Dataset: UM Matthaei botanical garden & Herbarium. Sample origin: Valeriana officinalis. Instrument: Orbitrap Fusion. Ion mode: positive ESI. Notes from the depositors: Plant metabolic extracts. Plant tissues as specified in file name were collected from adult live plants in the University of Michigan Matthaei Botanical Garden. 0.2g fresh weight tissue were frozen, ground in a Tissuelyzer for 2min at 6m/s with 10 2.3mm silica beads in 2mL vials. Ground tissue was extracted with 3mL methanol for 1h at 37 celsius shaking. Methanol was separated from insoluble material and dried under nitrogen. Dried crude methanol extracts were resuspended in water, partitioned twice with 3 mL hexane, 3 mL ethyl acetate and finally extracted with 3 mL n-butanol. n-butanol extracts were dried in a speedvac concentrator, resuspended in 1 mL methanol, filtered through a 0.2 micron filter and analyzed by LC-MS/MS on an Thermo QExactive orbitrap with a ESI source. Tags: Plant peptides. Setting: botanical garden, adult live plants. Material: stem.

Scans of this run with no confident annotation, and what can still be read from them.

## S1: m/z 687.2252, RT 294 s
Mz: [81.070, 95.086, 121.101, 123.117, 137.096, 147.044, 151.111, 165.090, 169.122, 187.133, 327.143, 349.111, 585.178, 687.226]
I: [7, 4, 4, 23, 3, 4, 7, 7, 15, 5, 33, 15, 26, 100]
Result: By mass alone: 137.096 C9H13O+, 123.117 C9H15+, 121.101 C9H13+, 95.086 C7H11+, 81.070 C6H9+. Tentative formulas, best first: C29H39N2O17+ (score 0.27, explains 94%).

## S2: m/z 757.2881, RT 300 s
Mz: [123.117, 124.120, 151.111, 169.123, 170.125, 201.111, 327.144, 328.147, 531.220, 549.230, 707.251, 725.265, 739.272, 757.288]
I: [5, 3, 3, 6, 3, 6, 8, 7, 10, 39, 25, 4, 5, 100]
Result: Losses from the precursor: CH4O to 725.265. By mass alone: 169.123 C10H17O2+, 123.117 C9H15+. Tentative formulas, best first: C42H45O13+ (score 0.16, explains 85%).

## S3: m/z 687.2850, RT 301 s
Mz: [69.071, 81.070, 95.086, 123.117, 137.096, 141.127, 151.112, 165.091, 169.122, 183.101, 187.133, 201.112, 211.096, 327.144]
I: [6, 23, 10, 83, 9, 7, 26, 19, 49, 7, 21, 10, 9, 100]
annotation: ["C5H9+", "C6H9+", "C7H11+", "C9H15+", "C9H13O+", "C9H17O+", "C10H15O+", "C10H13O2+", "C10H17O2+", "C10H15O3+", "C10H19O3+", "C10H17O4+", "C11H15O4+", "C16H23O7+"]
Result: Best ion formula, uncertain: C32H47O16+. Another ion of the same compound would help confirm this.

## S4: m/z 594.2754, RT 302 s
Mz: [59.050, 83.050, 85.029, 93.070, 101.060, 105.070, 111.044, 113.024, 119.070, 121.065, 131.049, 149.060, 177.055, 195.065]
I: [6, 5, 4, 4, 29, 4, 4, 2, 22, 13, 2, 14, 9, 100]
annotation: ["C3H7O+", "C5H7O+", "C4H5O2+", "C7H9+", "C5H9O2+", null, null, null, "C5H11O3+", "C8H9O+", null, "C9H9O2+", "C10H9O3+", "C10H11O4+"]
Result: Best ion formula, uncertain: C26H44NO14+.

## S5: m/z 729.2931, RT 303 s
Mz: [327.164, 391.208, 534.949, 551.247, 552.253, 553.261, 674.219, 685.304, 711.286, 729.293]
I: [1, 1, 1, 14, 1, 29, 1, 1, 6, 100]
annotation: [null, null, null, null, null, "C26H42NaO11+", null, "C31H50NaO15+ loss of CO2", "C32H48NaO16+ loss of H2O", "C32H50NaO17+ (precursor)"]
Result: Best ion formula, uncertain: C32H50NaO17+.

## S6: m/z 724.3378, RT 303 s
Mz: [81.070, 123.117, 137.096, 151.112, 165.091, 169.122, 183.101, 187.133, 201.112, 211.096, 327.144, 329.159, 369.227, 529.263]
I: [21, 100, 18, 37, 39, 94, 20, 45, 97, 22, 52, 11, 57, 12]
annotation: ["C6H9+", "C9H15+", "C9H13O+", "C10H15O+", "C10H13O2+", "C10H17O2+", "C10H15O3+", "C10H19O3+", "C10H17O4+", "C11H15O4+", "C16H23O7+", "C16H25O7+", "C20H33O6+", "C26H41O11+"]
Result: C32H54NO17+; most likely C32H50O17 as [M+NH4]+. No structure assigned.

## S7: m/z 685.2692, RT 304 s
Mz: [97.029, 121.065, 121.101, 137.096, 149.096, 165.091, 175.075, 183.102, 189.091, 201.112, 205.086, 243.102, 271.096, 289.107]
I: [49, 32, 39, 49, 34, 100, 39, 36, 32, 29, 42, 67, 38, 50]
annotation: ["C5H5O2+", "C8H9O+", "C9H13+", "C9H13O+", "C10H13O+", "C10H13O2+", "C11H11O2+", "C10H15O3+", "C12H13O2+", "C10H17O4+", "C12H13O3+", "C15H15O3+", "C16H15O4+", "C16H17O5+"]
Result: Best ion formula, uncertain: C32H45O16+.

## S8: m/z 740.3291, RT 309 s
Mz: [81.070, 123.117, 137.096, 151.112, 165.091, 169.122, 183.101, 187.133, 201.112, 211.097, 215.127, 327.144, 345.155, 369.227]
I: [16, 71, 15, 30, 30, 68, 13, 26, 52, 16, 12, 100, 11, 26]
annotation: ["C6H9+", "C9H15+", "C9H13O+", "C10H15O+", "C10H13O2+", "C10H17O2+", "C10H15O3+", "C10H19O3+", "C10H17O4+", "C11H15O4+", "C11H19O4+", "C16H23O7+", "C16H25O8+", "C20H33O6+"]
Result: C32H54NO18+; most likely C32H50O18 as [M+NH4]+. No structure assigned.

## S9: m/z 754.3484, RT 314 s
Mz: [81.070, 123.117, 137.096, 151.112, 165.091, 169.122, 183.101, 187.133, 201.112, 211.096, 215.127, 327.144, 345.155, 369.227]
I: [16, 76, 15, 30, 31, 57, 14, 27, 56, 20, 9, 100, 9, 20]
annotation: ["C6H9+", "C9H15+", "C9H13O+", "C10H15O+", "C10H13O2+", "C10H17O2+", "C10H15O3+", "C10H19O3+", "C10H17O4+", "C11H15O4+", "C11H19O4+", "C16H23O7+", "C16H25O8+", "C20H33O6+"]
Result: Best ion formula, uncertain: C33H56NO18+.

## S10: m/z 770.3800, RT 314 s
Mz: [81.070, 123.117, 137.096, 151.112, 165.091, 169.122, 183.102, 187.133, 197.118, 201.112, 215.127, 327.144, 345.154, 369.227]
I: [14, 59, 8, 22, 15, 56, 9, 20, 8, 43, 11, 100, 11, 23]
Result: By mass alone: 123.117 C9H15+, 81.070 C6H9+.

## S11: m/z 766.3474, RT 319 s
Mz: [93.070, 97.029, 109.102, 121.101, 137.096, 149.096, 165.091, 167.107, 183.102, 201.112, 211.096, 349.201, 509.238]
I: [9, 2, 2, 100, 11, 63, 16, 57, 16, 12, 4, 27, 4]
annotation: ["C7H9+", null, null, "C9H13+", "C9H13O+", "C10H13O+", "C10H13O2+", "C10H15O2+", "C10H15O3+", "C10H17O4+", "C11H15O4+", "C20H29O5+", null]
Result: Best ion formula, uncertain: C34H56NO18+.

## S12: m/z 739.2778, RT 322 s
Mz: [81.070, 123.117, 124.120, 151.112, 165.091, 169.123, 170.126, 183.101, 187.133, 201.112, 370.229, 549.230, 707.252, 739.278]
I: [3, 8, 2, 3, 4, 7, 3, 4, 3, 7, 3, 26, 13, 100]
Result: Losses from the precursor: CH4O to 707.252. By mass alone: 169.123 C10H17O2+, 151.112 C10H15O+, 123.117 C9H15+, 81.070 C6H9+.

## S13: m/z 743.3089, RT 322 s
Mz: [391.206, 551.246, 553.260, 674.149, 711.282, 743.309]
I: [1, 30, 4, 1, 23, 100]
annotation: [null, "C26H40NaO11+", "C26H42NaO11+", null, "C32H48NaO16+ loss of CH4O", "C33H52NaO17+ (precursor)"]
Result: C33H52NaO17+; most likely C33H52O17 as [M+Na]+. No structure assigned. Another ion of the same compound would help confirm this.

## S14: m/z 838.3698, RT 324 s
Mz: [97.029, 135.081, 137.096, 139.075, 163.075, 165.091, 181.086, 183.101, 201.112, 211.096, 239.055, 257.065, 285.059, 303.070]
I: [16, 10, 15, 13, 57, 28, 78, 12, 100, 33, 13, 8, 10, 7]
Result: By mass alone: 135.081 C9H11O+, 97.029 C5H5O2+.

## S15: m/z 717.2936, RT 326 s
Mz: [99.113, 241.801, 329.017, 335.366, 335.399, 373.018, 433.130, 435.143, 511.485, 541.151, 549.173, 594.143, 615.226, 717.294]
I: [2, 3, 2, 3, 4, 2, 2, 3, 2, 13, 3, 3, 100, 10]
annotation: [null, null, null, null, null, null, null, null, null, "C22H30NaO14+", null, null, null, "C31H50NaO17+ (precursor)"]
Result: C31H50NaO17+; most likely C31H50O17 as [M+Na]+. No structure assigned. Another ion of the same compound would help confirm this.
